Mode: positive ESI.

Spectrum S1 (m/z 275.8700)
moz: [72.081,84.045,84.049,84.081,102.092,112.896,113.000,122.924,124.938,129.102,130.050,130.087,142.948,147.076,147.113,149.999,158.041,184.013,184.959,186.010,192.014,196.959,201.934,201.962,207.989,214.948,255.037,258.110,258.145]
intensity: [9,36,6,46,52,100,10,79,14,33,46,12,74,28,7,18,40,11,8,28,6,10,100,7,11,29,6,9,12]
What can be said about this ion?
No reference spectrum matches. No formula scored well. Fragments with one fitting formula: 72.081 C4H10N+. Retention 0.2 min.

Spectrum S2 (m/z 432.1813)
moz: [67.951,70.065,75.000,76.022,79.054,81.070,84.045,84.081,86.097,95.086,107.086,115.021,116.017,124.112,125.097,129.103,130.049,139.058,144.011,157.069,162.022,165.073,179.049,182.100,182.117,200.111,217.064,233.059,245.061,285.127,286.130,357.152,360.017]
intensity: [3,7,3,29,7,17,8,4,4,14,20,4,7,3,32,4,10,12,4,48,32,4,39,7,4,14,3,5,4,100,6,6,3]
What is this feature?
Likely formula C18H29N3O7S ([M+H]+, ion C18H30N3O7S+). Class: Carboxylic acids and derivatives. Retention 2.9 min.
Peak formulas, by exact mass: 70.065: C4H8N+; 76.022: C2H6NS+; 79.054: C6H7+; 81.070: C6H9+; 84.045: C4H6NO+; 95.086: C7H11+; 107.086: C8H11+; 116.017: C4H6NOS+; 125.097: C8H13O+; 129.103: C6H13N2O+; 130.049: C5H8NO3+; 139.058: C8H11S+; 157.069: C8H13OS+; 162.022: C5H8NO3S+; 182.100: C10H16NS+; 200.111: C10H18NOS+; 285.127: C13H21N2O3S+

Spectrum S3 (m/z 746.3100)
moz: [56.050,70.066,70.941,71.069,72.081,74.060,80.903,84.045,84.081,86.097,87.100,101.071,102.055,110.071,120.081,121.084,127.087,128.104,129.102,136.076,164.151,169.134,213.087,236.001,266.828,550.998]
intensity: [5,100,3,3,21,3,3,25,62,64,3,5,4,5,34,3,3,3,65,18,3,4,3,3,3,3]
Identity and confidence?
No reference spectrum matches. Formula candidates: C31H48N5O16+ (score 0.13, explains 91%). Fragments with one fitting formula: 136.076 C8H10NO+, 129.102 C6H13N2O+, 120.081 C8H10N+, 110.071 C5H8N3+, 86.097 C5H12N+, 84.081 C5H10N+, 84.045 C4H6NO+, 72.081 C4H10N+, 70.066 C4H8N+, 56.050 C3H6N+. Commonly read as 136.076 (tyrosine immonium), 120.081 (phenylalanine immonium), 86.097 (leucine or isoleucine immonium), though other structures fit. Retention 4.0 min.

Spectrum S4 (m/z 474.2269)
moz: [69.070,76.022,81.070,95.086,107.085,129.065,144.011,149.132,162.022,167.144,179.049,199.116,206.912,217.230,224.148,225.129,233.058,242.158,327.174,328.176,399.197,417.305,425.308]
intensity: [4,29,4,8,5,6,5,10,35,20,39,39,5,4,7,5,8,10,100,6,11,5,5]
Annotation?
Likely formula C21H35N3O7S ([M+H]+, ion C21H36N3O7S+). Retention 4.1 min.
Peak formulas, by exact mass: 69.070: C5H9+; 76.022: C2H6NS+; 81.070: C6H9+; 95.086: C7H11+; 107.085: C8H11+; 129.065: C5H9N2O2+; 144.011: C5H6NO2S+; 149.132: C11H17+; 162.022: C5H8NO3S+; 167.144: C11H19O+; 199.116: C11H19OS+; 242.158: C13H24NOS+; 327.174: C16H27N2O3S+; 399.197: C19H31N2O5S+
Candidates for C21H35N3O7S [M+H]+, with the chance of each: 6% CCCCCCC=CC(CC=O)SCC(NC(=O)CCC(N)C(=O)O)C(=O)NCC(=O)O (in silico); 4% CCCCCCCCC=CC(=O)NC(CCC(=O)NC(CS)C(=O)NCC(=O)O)C(=O)O (in silico); 4% CC(C)C1CCC(C)(C=O)CC1SCC(NC(=O)CCC(N)C(=O)O)C(=O)NCC(=O)O; 86% something else

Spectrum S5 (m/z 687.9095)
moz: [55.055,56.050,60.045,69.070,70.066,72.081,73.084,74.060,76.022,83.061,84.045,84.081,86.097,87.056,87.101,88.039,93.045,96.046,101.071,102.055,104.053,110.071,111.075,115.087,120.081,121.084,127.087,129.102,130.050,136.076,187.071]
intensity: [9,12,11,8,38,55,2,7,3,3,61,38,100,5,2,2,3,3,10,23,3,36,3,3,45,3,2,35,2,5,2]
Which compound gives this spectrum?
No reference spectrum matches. No formula scored well. Fragments with one fitting formula: 129.102 C6H13N2O+, 120.081 C8H10N+, 110.071 C5H8N3+, 102.055 C4H8NO2+, 101.071 C4H9N2O+, 86.097 C5H12N+, 84.081 C5H10N+, 84.045 C4H6NO+, 74.060 C3H8NO+, 72.081 C4H10N+, 70.066 C4H8N+, 69.070 C5H9+, 60.045 C2H6NO+, 56.050 C3H6N+, 55.055 C4H7+. Commonly read as 120.081 (phenylalanine immonium), 110.071 (histidine immonium), 86.097 (leucine or isoleucine immonium), though other structures fit. Retention 4.3 min.

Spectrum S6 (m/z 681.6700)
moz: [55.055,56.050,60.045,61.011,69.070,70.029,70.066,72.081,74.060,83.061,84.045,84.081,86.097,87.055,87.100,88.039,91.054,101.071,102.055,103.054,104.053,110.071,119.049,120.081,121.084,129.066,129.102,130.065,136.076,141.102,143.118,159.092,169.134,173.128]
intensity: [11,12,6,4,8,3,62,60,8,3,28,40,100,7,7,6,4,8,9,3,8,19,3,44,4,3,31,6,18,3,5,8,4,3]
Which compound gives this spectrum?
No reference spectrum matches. Formula candidates: C43H89N2OS+ (score 0.19, explains 89%). Fragments with one fitting formula: 159.092 C10H11N2+, 143.118 C7H15N2O+, 136.076 C8H10NO+, 130.065 C9H8N+, 129.102 C6H13N2O+, 120.081 C8H10N+, 110.071 C5H8N3+, 102.055 C4H8NO2+, 101.071 C4H9N2O+, 88.039 C3H6NO2+, 87.055 C3H7N2O+, 86.097 C5H12N+, 84.081 C5H10N+, 84.045 C4H6NO+, 74.060 C3H8NO+, 72.081 C4H10N+, 70.066 C4H8N+, 69.070 C5H9+, 60.045 C2H6NO+, 56.050 C3H6N+, 55.055 C4H7+. Commonly read as 136.076 (tyrosine immonium), 120.081 (phenylalanine immonium), 110.071 (histidine immonium), though other structures fit. Retention 4.8 min.

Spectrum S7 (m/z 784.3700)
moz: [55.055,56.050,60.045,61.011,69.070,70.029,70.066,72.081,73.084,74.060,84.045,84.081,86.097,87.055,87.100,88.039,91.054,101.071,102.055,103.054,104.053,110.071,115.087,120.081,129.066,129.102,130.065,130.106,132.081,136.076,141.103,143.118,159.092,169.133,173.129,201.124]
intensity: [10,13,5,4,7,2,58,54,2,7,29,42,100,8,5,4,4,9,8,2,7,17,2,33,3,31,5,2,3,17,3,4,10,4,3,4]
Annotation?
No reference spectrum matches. No formula scored well. Fragments with one fitting formula: 159.092 C10H11N2+, 136.076 C8H10NO+, 130.065 C9H8N+, 129.102 C6H13N2O+, 120.081 C8H10N+, 110.071 C5H8N3+, 102.055 C4H8NO2+, 101.071 C4H9N2O+, 87.055 C3H7N2O+, 86.097 C5H12N+, 84.081 C5H10N+, 84.045 C4H6NO+, 74.060 C3H8NO+, 72.081 C4H10N+, 70.066 C4H8N+, 69.070 C5H9+, 60.045 C2H6NO+, 56.050 C3H6N+, 55.055 C4H7+. Commonly read as 136.076 (tyrosine immonium), 120.081 (phenylalanine immonium), 110.071 (histidine immonium), though other structures fit. Retention 4.8 min.

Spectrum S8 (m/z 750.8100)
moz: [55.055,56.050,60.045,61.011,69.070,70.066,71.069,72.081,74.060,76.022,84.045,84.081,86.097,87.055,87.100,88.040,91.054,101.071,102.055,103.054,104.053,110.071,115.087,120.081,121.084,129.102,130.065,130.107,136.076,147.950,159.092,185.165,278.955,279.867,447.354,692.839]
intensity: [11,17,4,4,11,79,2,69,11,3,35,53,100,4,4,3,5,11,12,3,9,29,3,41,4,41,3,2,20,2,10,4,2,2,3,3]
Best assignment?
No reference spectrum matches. No formula scored well. Fragments with one fitting formula: 159.092 C10H11N2+, 136.076 C8H10NO+, 129.102 C6H13N2O+, 120.081 C8H10N+, 110.071 C5H8N3+, 102.055 C4H8NO2+, 101.071 C4H9N2O+, 91.054 C7H7+, 86.097 C5H12N+, 84.081 C5H10N+, 84.045 C4H6NO+, 74.060 C3H8NO+, 72.081 C4H10N+, 70.066 C4H8N+, 69.070 C5H9+, 56.050 C3H6N+, 55.055 C4H7+. Commonly read as 136.076 (tyrosine immonium), 120.081 (phenylalanine immonium), 110.071 (histidine immonium), though other structures fit. Retention 5.0 min.

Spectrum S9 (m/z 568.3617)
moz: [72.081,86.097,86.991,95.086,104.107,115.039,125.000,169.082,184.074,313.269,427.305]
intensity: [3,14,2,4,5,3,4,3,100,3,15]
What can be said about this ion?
Likely formula C27H54NO9P ([M+H]+, ion C27H55NO9P+). This scan alone may not settle the call. Retention 6.3 min.
Peak formulas, by exact mass: 86.097: C5H12N+; 104.107: C5H14NO+; 125.000: C2H6O4P+; 184.074: C5H15NO4P+; 427.305: C24H43O6+
Candidates for C27H54NO9P [M+H]+, with the chance of each: 11% COC(=O)CCCCCCCCCCCCCCCCC(=O)OCC(O)COP(=O)([O-])OCC[N+](C)(C)C (in silico); 89% something else

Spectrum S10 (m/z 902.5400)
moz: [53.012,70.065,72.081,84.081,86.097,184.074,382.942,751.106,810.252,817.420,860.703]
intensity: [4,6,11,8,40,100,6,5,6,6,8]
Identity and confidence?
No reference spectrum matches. No formula scored well. Fragments with one fitting formula: 86.097 C5H12N+, 84.081 C5H10N+, 72.081 C4H10N+, 70.065 C4H8N+. Retention 6.6 min.

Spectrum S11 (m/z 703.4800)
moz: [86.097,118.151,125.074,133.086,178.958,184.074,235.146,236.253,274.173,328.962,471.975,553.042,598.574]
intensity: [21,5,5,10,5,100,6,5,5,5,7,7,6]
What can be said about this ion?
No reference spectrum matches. No formula scored well. Fragments with one fitting formula: 133.086 C6H13O3+, 86.097 C5H12N+. Retention 7.5 min.

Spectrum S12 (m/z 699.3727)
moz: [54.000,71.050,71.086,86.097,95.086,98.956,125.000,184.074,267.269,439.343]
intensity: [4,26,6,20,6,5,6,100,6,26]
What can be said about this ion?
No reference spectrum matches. Formula candidates: C41H49F2N4O4+ (score 0.44, explains 89%); C38H50F3N4O5+ (score 0.43, explains 89%). Fragments with one fitting formula: 95.086 C7H11+, 86.097 C5H12N+, 71.086 C5H11+, 71.050 C4H7O+. Retention 7.5 min.

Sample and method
Organism: Mus musculus
Instrument: Q Exactive
Preparation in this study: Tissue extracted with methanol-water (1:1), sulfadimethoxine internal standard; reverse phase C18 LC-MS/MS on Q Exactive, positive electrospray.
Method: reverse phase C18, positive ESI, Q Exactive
Extract: methanol-water (1:1)
Project: ABX 3D Mouse Plates 1-16
